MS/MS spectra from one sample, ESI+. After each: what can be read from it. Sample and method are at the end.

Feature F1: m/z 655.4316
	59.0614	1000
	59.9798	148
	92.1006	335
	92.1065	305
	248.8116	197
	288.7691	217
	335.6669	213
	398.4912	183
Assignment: Best ion formula, uncertain: C38H59N2O7+. Another ion of the same compound would help confirm this. Some main peaks are unassigned, so the spectrum may be mixed. Elutes at 2.7 min. CE 30.

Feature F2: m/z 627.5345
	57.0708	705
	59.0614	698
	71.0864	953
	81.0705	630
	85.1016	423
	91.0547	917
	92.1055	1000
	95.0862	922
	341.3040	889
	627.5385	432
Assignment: Ion formula C39H72NaO4+; adduct and structure open. Another ion of the same compound would help confirm this. Estimated probability 0.92. Elutes at 2.7 min. CE 30.
Peak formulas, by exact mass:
  627.5385 = C39H72NaO4+ precursor
  95.0862 = C7H11+
  91.0547 = C7H7+
  85.1016 = C6H13+
  81.0705 = C6H9+
  71.0864 = C5H11+
  57.0708 = C4H9+

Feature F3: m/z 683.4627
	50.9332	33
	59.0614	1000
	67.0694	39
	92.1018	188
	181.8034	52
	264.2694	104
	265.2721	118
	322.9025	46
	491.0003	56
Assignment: Ion formula C36H69NaO8P+; adduct and structure open. Another ion of the same compound would help confirm this. Some main peaks are unassigned, so the spectrum may be mixed. Elutes at 2.8 min. CE 30.

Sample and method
Species: Homo sapiens
MS platform: Thermo Q Exactive Orbitrap
Strain: A375
Extract: methanol
Method: positive ion mode, C18 reversed phase
Material: melanoma cells
Sample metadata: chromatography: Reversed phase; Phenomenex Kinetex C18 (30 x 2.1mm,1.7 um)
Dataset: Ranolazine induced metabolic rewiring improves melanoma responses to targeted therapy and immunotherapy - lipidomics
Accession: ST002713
